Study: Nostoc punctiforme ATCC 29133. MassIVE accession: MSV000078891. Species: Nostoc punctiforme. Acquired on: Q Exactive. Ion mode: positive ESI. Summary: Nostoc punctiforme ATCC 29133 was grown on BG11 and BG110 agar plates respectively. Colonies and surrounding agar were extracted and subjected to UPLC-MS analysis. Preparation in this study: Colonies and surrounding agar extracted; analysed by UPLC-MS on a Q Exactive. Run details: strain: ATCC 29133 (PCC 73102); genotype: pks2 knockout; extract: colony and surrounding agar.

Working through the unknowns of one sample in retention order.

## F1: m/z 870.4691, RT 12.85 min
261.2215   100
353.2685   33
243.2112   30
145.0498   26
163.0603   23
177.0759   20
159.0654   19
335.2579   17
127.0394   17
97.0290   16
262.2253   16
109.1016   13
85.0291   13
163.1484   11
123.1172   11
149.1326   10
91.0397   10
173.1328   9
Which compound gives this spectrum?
Ion formula probably C40H72NO19+. (p = 0.59).
Peaks:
- 85.0291: C4H5O2+
- 91.0397: C3H7O3+
- 97.0290: C5H5O2+
- 109.1016: C8H13+
- 123.1172: C9H15+
- 127.0394: C6H7O3+
- 145.0498: C6H9O4+
- 149.1326: C11H17+
- 159.0654: C7H11O4+
- 163.0603: C6H11O5+
- 163.1484: C12H19+
- 173.1328: C13H17+
- 177.0759: C7H13O5+
- 243.2112: C18H27+
- 261.2215: C18H29O+
- 335.2579: C21H35O3+
- 353.2685: C21H37O4+

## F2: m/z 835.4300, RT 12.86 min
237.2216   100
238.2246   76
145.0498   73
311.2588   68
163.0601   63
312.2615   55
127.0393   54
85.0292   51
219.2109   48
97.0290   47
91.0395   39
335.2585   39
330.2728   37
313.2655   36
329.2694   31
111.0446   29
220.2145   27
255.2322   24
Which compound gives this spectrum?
Fragments with one fitting formula: 91.0395 C3H7O3+, 85.0292 C4H5O2+.

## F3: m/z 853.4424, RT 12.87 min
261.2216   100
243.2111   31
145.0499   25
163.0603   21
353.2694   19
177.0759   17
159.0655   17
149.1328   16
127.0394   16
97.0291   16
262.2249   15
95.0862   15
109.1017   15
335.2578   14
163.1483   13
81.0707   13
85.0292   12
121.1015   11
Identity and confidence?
Fragments with one fitting formula: 149.1328 C11H17+, 121.1015 C9H13+, 109.1017 C8H13+, 95.0862 C7H11+, 85.0292 C4H5O2+, 81.0707 C6H9+.

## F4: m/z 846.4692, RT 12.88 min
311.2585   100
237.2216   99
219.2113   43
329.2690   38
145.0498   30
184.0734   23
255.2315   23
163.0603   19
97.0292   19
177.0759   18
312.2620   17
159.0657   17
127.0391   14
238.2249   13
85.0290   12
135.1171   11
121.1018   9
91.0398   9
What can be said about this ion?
Fragments with one fitting formula: 135.1171 C10H15+, 121.1018 C9H13+, 91.0398 C3H7O3+, 85.0290 C4H5O2+.

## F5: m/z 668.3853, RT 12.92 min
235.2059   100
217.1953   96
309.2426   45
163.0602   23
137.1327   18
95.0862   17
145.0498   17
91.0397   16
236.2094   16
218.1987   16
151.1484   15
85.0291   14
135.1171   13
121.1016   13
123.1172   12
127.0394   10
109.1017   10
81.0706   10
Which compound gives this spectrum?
Ion formula probably C31H58NO14+.
Peaks:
- 81.0706: C6H9+
- 85.0291: C4H5O2+
- 91.0397: C3H7O3+
- 95.0862: C7H11+
- 109.1017: C8H13+
- 121.1016: C9H13+
- 123.1172: C9H15+
- 127.0394: C6H7O3+
- 135.1171: C10H15+
- 137.1327: C10H17+
- 145.0498: C6H9O4+
- 151.1484: C11H19+
- 163.0602: C6H11O5+
- 217.1953: C16H25+
- 235.2059: C16H27O+
- 309.2426: C19H33O3+

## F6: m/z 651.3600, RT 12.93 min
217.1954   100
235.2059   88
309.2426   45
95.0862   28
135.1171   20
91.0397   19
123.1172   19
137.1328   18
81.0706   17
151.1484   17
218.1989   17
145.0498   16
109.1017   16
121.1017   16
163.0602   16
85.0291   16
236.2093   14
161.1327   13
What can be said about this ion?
Ion formula probably C31H55O14+.
Peaks:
- 81.0706: C6H9+
- 85.0291: C4H5O2+
- 91.0397: C3H7O3+
- 95.0862: C7H11+
- 109.1017: C8H13+
- 121.1017: C9H13+
- 123.1172: C9H15+
- 135.1171: C10H15+
- 137.1328: C10H17+
- 145.0498: C6H9O4+
- 151.1484: C11H19+
- 161.1327: C12H17+
- 163.0602: C6H11O5+
- 217.1954: C16H25+
- 235.2059: C16H27O+
- 309.2426: C19H33O3+

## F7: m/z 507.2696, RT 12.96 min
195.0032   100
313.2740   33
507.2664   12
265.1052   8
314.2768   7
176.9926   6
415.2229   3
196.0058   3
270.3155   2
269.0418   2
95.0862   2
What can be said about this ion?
Probably LPG 16:0, C22H45O9P, as [M+Na]+. (p = 0.86).
Peaks:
- 176.9926: C3H7NaO5P+
- 195.0032: C3H9NaO6P+
- 313.2740: C19H37O3+
- 507.2664: C22H45NaO9P+ precursor

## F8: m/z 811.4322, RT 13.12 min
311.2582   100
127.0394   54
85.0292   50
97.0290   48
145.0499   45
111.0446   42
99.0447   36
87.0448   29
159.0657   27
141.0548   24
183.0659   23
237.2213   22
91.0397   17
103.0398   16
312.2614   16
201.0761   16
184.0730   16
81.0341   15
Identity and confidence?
Fragments with one fitting formula: 103.0398 C4H7O3+, 91.0397 C3H7O3+, 87.0448 C4H7O2+, 85.0292 C4H5O2+.
